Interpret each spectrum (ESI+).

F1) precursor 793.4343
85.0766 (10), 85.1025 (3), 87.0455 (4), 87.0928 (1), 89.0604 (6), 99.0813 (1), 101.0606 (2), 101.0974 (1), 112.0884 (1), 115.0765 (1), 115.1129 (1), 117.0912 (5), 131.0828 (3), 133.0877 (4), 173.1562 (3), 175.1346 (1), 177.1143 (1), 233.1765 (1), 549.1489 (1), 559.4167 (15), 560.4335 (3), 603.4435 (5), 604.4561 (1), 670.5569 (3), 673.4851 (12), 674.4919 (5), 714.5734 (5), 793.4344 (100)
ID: Low-mass fragments fit 117.0912 C6H13O2+, 101.0606 C5H9O2+, 99.0813 C6H11O+, 89.0604 C4H9O2+, 85.0766 C4H9N2+. Commonly read as 89.0604 (polyethylene glycol unit), though other structures fit. Elutes at 6.4 min.

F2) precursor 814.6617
75.0451 (4, C3H7O2+), 87.0455 (9), 89.0603 (21), 109.1026 (3), 112.0888 (3), 113.0973 (3), 117.0925 (9), 129.0926 (11), 131.1068 (100, C7H15O2+), 132.1116 (8), 133.0865 (5), 143.1079 (4), 145.1222 (18, C8H17O2+), 149.1174 (27, C7H17O3+), 175.1346 (4), 203.1642 (20, C11H23O3+), 221.1752 (15, C11H25O4+), 275.2260 (9), 293.1402 (3), 293.2367 (10), 347.2847 (4), 365.2014 (9), 447.3511 (4), 603.4613 (8), 604.4603 (12), 691.4965 (49), 735.5222 (28), 736.5403 (11)
ID: Tentatively CCCCCCCCCCCCCCCCCCOCCOCCOCCCCCOCCOCCOCCOCCOCCOCCOCCOCCO or a related isomer (C43H88O12, [M+NH4]+). A better scan would help confirm this. Estimated probability 0.50. Elutes at 6.4 min.

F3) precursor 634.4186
83.0860 (4), 85.1017 (18, C6H13+), 87.0445 (4, C4H7O2+), 89.0602 (100, C4H9O2+), 90.0634 (4), 97.1015 (7, C7H13+), 99.1172 (2), 111.1172 (3), 117.0913 (5, C6H13O2+), 133.0860 (63, C6H13O3+), 134.0894 (4), 177.1120 (21, C8H17O4+), 178.1150 (2), 221.1384 (4, C10H21O5+), 239.1490 (3), 283.1747 (3), 299.2941 (9, C19H39O2+), 300.2979 (2), 327.2010 (15), 328.2045 (3), 343.3203 (7, C21H43O3+), 471.3668 (2), 537.4359 (46, C29H61O8+ (loss of H3NO3S)), 538.4393 (18), 539.4427 (3), 554.4627 (15), 555.4651 (6)
ID: C29H64NO11S+; most likely C29H60O11S as [M+NH4]+. No structure assigned. Estimated probability 0.87. Elutes at 6.3 min.
Ranked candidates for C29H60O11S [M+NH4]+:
- CCCCCCCCCCCCCCCOCCOCCOCCOCCOCCOCCOCCOS(=O)(=O)O (in silico) 15%
- not listed 85%

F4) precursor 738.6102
85.0772 (5), 87.0452 (2), 87.0930 (6), 89.0602 (8), 115.0769 (2), 117.0926 (6), 133.0871 (2), 145.1223 (100, C8H17O2+), 146.1259 (9), 447.3565 (6), 529.3348 (3), 529.4071 (72), 530.4111 (19), 573.4418 (3)
ID: Best ion formula, uncertain: C40H84NO10+. Another ion of the same compound would help confirm this. Estimated probability 0.54. Elutes at 6.5 min.

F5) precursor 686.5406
83.0869 (4), 85.1017 (18, C6H13+), 87.0446 (10, C4H7O2+), 89.0602 (100, C4H9O2+), 90.0645 (6), 97.1016 (5, C7H13+), 99.1182 (3), 111.1184 (4), 117.0913 (10, C6H13O2+), 131.0706 (4), 133.0860 (56, C6H13O3+), 134.0910 (4), 177.1122 (19, C8H17O4+), 178.1181 (3), 221.1417 (2), 299.2944 (4, C19H39O2+), 343.3262 (2), 447.3549 (3), 559.4304 (2), 560.4307 (3), 561.4337 (3), 604.4479 (5), 605.4620 (3), 606.4666 (2), 669.5140 (5, C35H73O11+ (loss of NH3))
ID: Tentatively CCCCCCCCCCCCCCCOCCOCCOCCOCCOCCOCCOCCOCCOCCOCCO or a related isomer (C35H72O11, [M+NH4]+). Likely class: Organooxygen compounds. Estimated probability 0.52. Elutes at 6.3 min.
Ranked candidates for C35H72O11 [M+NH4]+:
- CCCCCCCCCCCCCCCOCCOCCOCCOCCOCCOCCOCCOCCOCCOCCO 37%
- not listed 63%

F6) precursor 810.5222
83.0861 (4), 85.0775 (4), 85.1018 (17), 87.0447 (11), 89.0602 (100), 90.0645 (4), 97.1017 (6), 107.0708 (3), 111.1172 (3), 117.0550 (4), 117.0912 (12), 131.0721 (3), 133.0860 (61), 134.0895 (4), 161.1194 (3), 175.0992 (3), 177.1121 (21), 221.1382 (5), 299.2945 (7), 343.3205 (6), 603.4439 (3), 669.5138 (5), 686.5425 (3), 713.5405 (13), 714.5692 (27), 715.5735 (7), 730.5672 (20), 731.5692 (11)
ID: Neutral losses: SO3 to 730.5672. Low-mass fragments fit 117.0912 C6H13O2+, 97.1017 C7H13+, 89.0602 C4H9O2+, 87.0447 C4H7O2+, 85.1018 C6H13+. Commonly read as 89.0602 (polyethylene glycol unit), though other structures fit. Elutes at 6.3 min.

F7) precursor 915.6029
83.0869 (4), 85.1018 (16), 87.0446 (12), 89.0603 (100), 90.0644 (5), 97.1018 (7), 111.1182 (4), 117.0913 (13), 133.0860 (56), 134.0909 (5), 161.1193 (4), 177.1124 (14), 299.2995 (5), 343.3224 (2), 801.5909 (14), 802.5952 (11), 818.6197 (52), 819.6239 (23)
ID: Low-mass fragments fit 117.0913 C6H13O2+, 97.1018 C7H13+, 89.0603 C4H9O2+, 87.0446 C4H7O2+, 85.1018 C6H13+. Commonly read as 89.0603 (polyethylene glycol unit), though other structures fit. Elutes at 6.3 min.

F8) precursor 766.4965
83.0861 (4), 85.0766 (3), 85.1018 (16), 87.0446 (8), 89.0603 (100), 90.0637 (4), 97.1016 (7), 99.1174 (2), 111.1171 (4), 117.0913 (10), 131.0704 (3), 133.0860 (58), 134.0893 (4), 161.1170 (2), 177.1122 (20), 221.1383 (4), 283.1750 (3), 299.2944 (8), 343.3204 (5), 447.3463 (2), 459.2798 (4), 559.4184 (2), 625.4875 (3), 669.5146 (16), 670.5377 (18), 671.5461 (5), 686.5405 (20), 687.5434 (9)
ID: Neutral losses: SO3 to 686.5405. Low-mass fragments fit 117.0913 C6H13O2+, 97.1016 C7H13+, 89.0603 C4H9O2+, 87.0446 C4H7O2+, 85.1018 C6H13+. Commonly read as 89.0603 (polyethylene glycol unit), though other structures fit. Elutes at 6.3 min.

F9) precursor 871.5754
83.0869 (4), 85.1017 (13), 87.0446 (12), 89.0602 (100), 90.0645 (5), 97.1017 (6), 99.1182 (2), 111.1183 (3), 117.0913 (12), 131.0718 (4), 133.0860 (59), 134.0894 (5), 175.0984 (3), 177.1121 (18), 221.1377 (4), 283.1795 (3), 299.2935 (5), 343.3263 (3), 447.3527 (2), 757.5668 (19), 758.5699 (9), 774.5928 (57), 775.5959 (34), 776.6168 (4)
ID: Low-mass fragments fit 117.0913 C6H13O2+, 97.1017 C7H13+, 89.0602 C4H9O2+, 87.0446 C4H7O2+, 85.1017 C6H13+. Commonly read as 89.0602 (polyethylene glycol unit), though other structures fit. Elutes at 6.3 min.

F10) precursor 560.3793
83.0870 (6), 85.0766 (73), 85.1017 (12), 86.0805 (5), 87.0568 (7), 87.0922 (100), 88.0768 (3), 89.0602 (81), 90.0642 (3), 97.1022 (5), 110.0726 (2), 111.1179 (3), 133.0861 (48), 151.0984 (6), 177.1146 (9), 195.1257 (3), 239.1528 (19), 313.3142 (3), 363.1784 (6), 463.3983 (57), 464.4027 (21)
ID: Low-mass fragments fit 97.1022 C7H13+, 89.0602 C4H9O2+, 87.0922 C4H11N2+, 85.1017 C6H13+, 85.0766 C4H9N2+. Commonly read as 89.0602 (polyethylene glycol unit), though other structures fit. Elutes at 6.5 min.

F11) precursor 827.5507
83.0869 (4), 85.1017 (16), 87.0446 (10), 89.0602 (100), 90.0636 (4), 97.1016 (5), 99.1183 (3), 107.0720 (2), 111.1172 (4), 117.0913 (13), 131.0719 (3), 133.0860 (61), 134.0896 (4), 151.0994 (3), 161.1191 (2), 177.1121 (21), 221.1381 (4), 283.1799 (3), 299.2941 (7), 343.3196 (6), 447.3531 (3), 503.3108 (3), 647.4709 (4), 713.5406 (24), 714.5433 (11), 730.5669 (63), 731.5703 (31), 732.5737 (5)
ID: Low-mass fragments fit 117.0913 C6H13O2+, 97.1016 C7H13+, 89.0602 C4H9O2+, 87.0446 C4H7O2+, 85.1017 C6H13+. Commonly read as 89.0602 (polyethylene glycol unit), though other structures fit. Elutes at 6.3 min.

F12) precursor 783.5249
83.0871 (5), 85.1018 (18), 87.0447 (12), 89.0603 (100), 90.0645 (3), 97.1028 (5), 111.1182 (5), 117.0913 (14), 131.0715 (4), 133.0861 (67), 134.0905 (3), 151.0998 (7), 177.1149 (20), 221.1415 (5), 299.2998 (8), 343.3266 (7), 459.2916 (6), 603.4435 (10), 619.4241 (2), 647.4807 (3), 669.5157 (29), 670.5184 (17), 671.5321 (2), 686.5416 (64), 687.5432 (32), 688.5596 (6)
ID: Low-mass fragments fit 117.0913 C6H13O2+, 89.0603 C4H9O2+, 87.0447 C4H7O2+, 85.1018 C6H13+. Commonly read as 89.0603 (polyethylene glycol unit), though other structures fit. Elutes at 6.4 min.

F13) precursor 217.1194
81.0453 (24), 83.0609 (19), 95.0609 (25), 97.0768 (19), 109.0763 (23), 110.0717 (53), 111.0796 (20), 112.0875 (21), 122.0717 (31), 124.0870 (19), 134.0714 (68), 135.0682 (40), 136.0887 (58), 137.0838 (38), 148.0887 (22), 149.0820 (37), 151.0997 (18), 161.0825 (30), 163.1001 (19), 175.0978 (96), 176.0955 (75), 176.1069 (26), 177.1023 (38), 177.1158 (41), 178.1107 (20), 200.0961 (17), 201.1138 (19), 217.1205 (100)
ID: Best ion formula, uncertain: C10H13N6+. This spectrum alone may not be enough to confirm it. Elutes at 6.5 min.

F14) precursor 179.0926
83.0609 (5, C4H7N2+ (loss of C4H4N2O)), 95.0608 (24, C5H7N2+ (loss of C3H4N2O)), 96.0563 (6, C4H6N3+ (loss of C4H5NO)), 97.0765 (12, C5H9N2+ (loss of C3H2N2O)), 98.0718 (4), 109.0764 (5, C6H9N2+ (loss of C2H2N2O)), 110.0716 (20, C5H8N3+ (loss of C3H3NO)), 111.0919 (8, C6H11N2+ (loss of C2N2O)), 111.9686 (7), 112.0873 (14, C5H10N3+ (loss of C3HNO)), 116.9722 (14), 120.0558 (8, C6H6N3+ (loss of C2H5NO)), 121.0764 (4, C7H9N2+ (loss of CH2N2O)), 122.0715 (10, C6H8N3+ (loss of C2H3NO)), 124.0871 (4, C6H10N3+ (loss of C2HNO)), 136.0869 (21, C7H10N3+ (loss of HNCO)), 137.0821 (100, C6H9N4+ (loss of C2H2O)), 137.1071 (4), 138.0660 (6, C6H8N3O+ (loss of C2H3N)), 138.0864 (7), 138.1024 (20), 139.0614 (6, C5H7N4O+ (loss of C3H4)), 139.0977 (12), 139.9878 (6), 161.0818 (6, C8H9N4+ (loss of H2O)), 162.1024 (8), 163.0967 (4), 179.0928 (21, precursor)
ID: C8H11N4O+; most likely C8H10N4O as [M+H]+. No structure assigned. Estimated probability 0.83. Elutes at 6.3 min.

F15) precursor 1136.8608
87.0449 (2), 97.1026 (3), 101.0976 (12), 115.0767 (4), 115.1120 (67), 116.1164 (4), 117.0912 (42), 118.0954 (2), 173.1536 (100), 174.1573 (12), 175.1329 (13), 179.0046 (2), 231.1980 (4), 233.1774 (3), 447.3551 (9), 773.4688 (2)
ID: Low-mass fragments fit 117.0912 C6H13O2+, 115.1120 C7H15O+. Elutes at 6.4 min.

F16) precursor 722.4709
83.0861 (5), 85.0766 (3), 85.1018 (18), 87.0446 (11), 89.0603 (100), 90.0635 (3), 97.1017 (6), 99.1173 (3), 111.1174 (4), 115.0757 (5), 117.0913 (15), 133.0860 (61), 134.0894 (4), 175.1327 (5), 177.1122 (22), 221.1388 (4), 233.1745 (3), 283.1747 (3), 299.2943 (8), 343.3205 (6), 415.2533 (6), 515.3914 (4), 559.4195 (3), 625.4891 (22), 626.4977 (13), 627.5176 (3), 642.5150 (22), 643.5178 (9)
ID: Candidate ion formulas, none certain: C38H70NNaO8P+ (91% of fragment height). Neutral losses: SO3 to 642.5150. Low-mass fragments fit 117.0913 C6H13O2+, 97.1017 C7H13+, 89.0603 C4H9O2+, 87.0446 C4H7O2+, 85.1018 C6H13+. Commonly read as 89.0603 (polyethylene glycol unit), though other structures fit. Elutes at 6.3 min.

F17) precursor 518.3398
85.0775 (5), 87.0452 (4), 89.0602 (28), 133.0877 (14), 177.1146 (5), 195.1249 (2), 251.0227 (2), 251.0467 (43, C12H12O4P+), 252.0541 (6), 307.0762 (3), 307.1094 (63, C16H20O4P+), 308.1183 (9), 363.1716 (100, C20H28O4P+ (loss of C10H21N)), 364.1752 (28), 365.1844 (2), 419.2342 (50, C24H36O4P+ (loss of C6H13N)), 419.3767 (2), 420.2376 (8), 420.3849 (5), 475.2963 (21, C28H44O4P+ (loss of C2H5N)), 476.3090 (4)
ID: Best ion formula, uncertain: C30H49NO4P+. Estimated probability 0.70. Elutes at 6.5 min.

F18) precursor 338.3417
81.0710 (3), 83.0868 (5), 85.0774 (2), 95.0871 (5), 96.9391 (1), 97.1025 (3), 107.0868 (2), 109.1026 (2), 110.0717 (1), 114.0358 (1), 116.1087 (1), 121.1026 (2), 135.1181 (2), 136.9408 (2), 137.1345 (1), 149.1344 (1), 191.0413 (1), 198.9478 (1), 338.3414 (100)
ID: Ion formula C22H44NO+; adduct and structure open. A better scan would help confirm this. Elutes at 6.5 min.

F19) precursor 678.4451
83.0860 (4), 85.1017 (16, C6H13+), 87.0446 (5, C4H7O2+), 89.0602 (100, C4H9O2+), 90.0635 (5), 97.1016 (5, C7H13+), 99.1172 (2), 107.0706 (2), 111.1172 (3), 117.0912 (7, C6H13O2+), 131.0705 (2), 133.0860 (60, C6H13O3+), 134.0893 (4), 177.1121 (21, C8H17O4+), 221.1379 (5, C10H21O5+), 283.1750 (3), 299.2943 (8, C19H39O2+), 343.3208 (4, C21H43O3+), 371.2271 (8), 581.4617 (27, C31H65O9+ (loss of H3NO3S)), 582.4657 (11), 598.4888 (17), 599.4917 (7)
ID: C31H68NO12S+; most likely C31H64O12S as [M+NH4]+. No structure assigned. Estimated probability 0.78. Elutes at 6.3 min.
Ranked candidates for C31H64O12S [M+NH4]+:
- CCCCCCCCCCCCCCCOCCOCCOCCOCCOCCOCCOCCOCCOS(=O)(=O)O (in silico) 17%
- not listed 83%

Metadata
Organism: Homo sapiens
Mass spectrometer: Q Exactive
Preparation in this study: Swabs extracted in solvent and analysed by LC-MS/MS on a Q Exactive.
Area: right
Material: skin swab
Study: MS Group 3 through 3
